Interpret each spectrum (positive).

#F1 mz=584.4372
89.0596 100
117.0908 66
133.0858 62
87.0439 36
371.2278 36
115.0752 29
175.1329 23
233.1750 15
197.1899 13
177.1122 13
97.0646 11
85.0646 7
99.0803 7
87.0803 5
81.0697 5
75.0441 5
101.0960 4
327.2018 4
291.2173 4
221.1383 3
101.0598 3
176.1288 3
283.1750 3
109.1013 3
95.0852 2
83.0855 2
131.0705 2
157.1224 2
Likely formula C29H58O10 ([M+NH4]+, ion C29H62NO10+). Confidence 0.88. tR 10.0 min.
Peak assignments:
m/z 75.0441 C3H7O2+
m/z 81.0697 C6H9+
m/z 85.0646 C5H9O+
m/z 87.0439 C4H7O2+
m/z 87.0803 C5H11O+
m/z 89.0596 C4H9O2+
m/z 97.0646 C6H9O+
m/z 99.0803 C6H11O+
m/z 101.0960 C6H13O+
m/z 115.0752 C6H11O2+
m/z 117.0908 C6H13O2+
m/z 175.1329 C9H19O3+
m/z 177.1122 C8H17O4+
m/z 197.1899 C13H25O+
m/z 233.1750 C12H25O4+
m/z 371.2278 C16H35O9+

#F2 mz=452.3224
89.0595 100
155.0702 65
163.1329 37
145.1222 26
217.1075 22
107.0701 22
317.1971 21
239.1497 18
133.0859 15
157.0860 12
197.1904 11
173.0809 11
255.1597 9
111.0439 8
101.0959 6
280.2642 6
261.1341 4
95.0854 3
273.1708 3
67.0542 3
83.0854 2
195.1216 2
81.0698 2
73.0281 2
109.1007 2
[M+NH4]+ of C22H42O8, probably Bis[2-(2-butoxyethoxy)ethyl] hexandioate, CCCCOCCOCCOC(=O)CCCCC(=O)OCCOCCOCCCC. Confidence 0.71. tR 10.0 min.
Structure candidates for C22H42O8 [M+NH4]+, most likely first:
Bis[2-(2-butoxyethoxy)ethyl] hexandioate, CCCCOCCOCCOC(=O)CCCCC(=O)OCCOCCOCCCC: 71%
other: 29%
Peak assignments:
m/z 89.0595 C4H9O2+
m/z 101.0959 C6H13O+ (*CCOCCCC)
m/z 107.0701 C4H11O3+
m/z 111.0439 C6H7O2+
m/z 145.1222 C8H17O2+ (*CCOCCOCCCC)
m/z 155.0702 C8H11O3+
m/z 157.0860 C8H13O3+
m/z 163.1329 C8H19O3+ (*OCCOCCOCCCC)
m/z 173.0809 C8H13O4+
m/z 197.1904 C13H25O+
m/z 217.1075 C10H17O5+
m/z 239.1497 C10H23O6+

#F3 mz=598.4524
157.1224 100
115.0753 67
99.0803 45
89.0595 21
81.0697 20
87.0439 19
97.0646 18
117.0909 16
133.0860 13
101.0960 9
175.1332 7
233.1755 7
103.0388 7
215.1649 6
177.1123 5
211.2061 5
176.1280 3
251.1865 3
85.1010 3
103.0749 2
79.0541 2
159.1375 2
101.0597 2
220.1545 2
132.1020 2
Likely formula C30H60O10 ([M+NH4]+, ion C30H64NO10+). Confidence 0.88. tR 10.0 min.
Structure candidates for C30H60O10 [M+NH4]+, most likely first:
C=CCOCC(C)OCC(C)OCC(C)OCC(C)OCC(C)OCC(C)OCC(C)OCC(C)OCC(C)O (in silico): 16%
C=CCOC(C)COC(C)COC(C)COC(C)COC(C)COC(C)COC(C)COC(C)COC(C)CO (in silico): 4%
1,5,9,13,17,21,25,29,33,37-decaoxacyclotetracontane, C1COCCCOCCCOCCCOCCCOCCCOCCCOCCCOCCCOCCCOC1: 3%
other: 77%
Peak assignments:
m/z 81.0697 C6H9+
m/z 87.0439 C4H7O2+
m/z 89.0595 C4H9O2+
m/z 97.0646 C6H9O+
m/z 99.0803 C6H11O+
m/z 101.0960 C6H13O+
m/z 103.0388 C4H7O3+
m/z 115.0753 C6H11O2+
m/z 117.0909 C6H13O2+
m/z 157.1224 C9H17O2+
m/z 175.1332 C9H19O3+
m/z 177.1123 C8H17O4+
m/z 211.2061 C14H27O+
m/z 215.1649 C12H23O3+
m/z 233.1755 C12H25O4+

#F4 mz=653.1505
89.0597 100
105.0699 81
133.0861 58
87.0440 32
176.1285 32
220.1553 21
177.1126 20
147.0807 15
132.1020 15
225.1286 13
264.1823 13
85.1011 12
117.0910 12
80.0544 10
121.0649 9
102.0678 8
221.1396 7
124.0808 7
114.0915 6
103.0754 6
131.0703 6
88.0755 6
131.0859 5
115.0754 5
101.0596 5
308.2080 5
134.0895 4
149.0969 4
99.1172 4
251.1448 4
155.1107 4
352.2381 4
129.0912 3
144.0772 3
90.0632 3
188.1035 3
By mass alone: 132.1020 C6H14NO2+, 131.0859 C10H11+, 131.0703 C6H11O3+, 121.0649 C8H9O+, 117.0910 C6H13O2+, 115.0754 C6H11O2+, 114.0915 C6H12NO+, 105.0699 C8H9+, 103.0754 C5H11O2+, 101.0596 C5H9O2+, 89.0597 C4H9O2+, 88.0755 C4H10NO+, 87.0440 C4H7O2+, 85.1011 C6H13+. Often a marker: 89.0597 (polyethylene glycol unit); isomers are possible. No formula scored well. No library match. tR 10.1 min.

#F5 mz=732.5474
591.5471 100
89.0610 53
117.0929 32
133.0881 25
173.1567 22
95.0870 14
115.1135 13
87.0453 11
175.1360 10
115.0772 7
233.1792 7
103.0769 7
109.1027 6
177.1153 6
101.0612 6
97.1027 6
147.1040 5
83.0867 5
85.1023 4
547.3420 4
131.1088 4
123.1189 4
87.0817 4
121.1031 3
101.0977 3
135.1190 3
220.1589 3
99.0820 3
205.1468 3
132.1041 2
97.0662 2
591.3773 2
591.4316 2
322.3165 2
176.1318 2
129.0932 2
Ion formula probably C36H78NO13+. A better scan would help confirm this. tR 10.1 min.

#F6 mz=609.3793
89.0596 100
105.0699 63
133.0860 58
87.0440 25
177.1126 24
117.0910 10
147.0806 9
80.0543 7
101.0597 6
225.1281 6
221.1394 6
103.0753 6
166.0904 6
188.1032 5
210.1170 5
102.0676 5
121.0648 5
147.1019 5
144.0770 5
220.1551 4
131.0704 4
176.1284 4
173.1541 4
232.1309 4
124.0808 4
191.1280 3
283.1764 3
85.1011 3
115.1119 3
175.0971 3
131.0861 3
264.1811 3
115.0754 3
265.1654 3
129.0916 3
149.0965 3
By mass alone: 117.0910 C6H13O2+, 105.0699 C8H9+, 103.0753 C5H11O2+, 101.0597 C5H9O2+, 89.0596 C4H9O2+, 87.0440 C4H7O2+. Often a marker: 89.0596 (polyethylene glycol unit); isomers are possible. No formula scored well. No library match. tR 10.1 min.

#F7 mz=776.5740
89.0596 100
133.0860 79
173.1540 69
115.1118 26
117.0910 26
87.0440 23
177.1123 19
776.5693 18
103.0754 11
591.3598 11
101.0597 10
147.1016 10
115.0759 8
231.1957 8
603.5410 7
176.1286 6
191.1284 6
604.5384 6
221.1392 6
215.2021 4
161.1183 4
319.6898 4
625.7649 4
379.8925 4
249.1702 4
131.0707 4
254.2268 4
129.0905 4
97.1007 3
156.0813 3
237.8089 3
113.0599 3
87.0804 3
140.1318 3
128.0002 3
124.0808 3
Ion formula probably C38H82NO14+. This spectrum alone may not be enough to confirm it. Confidence 0.64. tR 10.1 min.
Structure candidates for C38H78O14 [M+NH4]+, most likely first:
CCCCCCCCCCCCOCCOCCOCCOCCOCCOCCOCCOCCOCCOCCOCCOCCOCCO: 20%
other: 80%
Peak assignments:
m/z 87.0440 C4H7O2+
m/z 89.0596 C4H9O2+
m/z 101.0597 C5H9O2+
m/z 103.0754 C5H11O2+
m/z 115.0759 C6H11O2+
m/z 115.1118 C7H15O+
m/z 117.0910 C6H13O2+
m/z 147.1016 C7H15O3+
m/z 161.1183 C8H17O3+
m/z 173.1540 C10H21O2+
m/z 176.1286 C8H18NO3+
m/z 177.1123 C8H17O4+
m/z 191.1284 C9H19O4+
m/z 221.1392 C10H21O5+
m/z 231.1957 C13H27O3+
m/z 591.3598 C26H55O14+
m/z 776.5693 C38H82NO14+ (precursor)

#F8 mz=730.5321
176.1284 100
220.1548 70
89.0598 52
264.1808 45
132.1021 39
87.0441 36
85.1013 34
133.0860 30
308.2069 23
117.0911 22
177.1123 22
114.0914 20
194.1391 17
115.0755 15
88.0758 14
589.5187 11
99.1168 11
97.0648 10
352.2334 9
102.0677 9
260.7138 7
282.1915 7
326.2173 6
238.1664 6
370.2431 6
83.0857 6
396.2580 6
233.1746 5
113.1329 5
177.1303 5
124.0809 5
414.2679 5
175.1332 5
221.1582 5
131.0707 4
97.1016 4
Ion formula probably C36H76NO13+. This ion alone may not settle the call. Confidence 0.58. tR 10.1 min.
Peak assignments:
m/z 83.0857 C6H11+
m/z 85.1013 C6H13+
m/z 87.0441 C4H7O2+
m/z 88.0758 C4H10NO+
m/z 89.0598 C4H9O2+
m/z 97.0648 C6H9O+
m/z 97.1016 C7H13+
m/z 99.1168 C7H15+
m/z 113.1329 C8H17+
m/z 114.0914 C6H12NO+
m/z 115.0755 C6H11O2+
m/z 117.0911 C6H13O2+
m/z 131.0707 C6H11O3+
m/z 132.1021 C6H14NO2+
m/z 175.1332 C9H19O3+
m/z 176.1284 C8H18NO3+
m/z 177.1123 C8H17O4+
m/z 194.1391 C8H20NO4+
m/z 220.1548 C10H22NO4+
m/z 233.1746 C12H25O4+
m/z 264.1808 C12H26NO5+
m/z 282.1915 C12H28NO6+
m/z 308.2069 C14H30NO6+
m/z 326.2173 C14H32NO7+
m/z 352.2334 C16H34NO7+
m/z 370.2431 C16H36NO8+
m/z 396.2580 C18H38NO8+

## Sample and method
Sample origin: Escherichia coli
Mass spectrometer: Orbitrap ID-X
Method: Orbitrap ID-X LC-MS/MS
Extract: XAD resin
Title: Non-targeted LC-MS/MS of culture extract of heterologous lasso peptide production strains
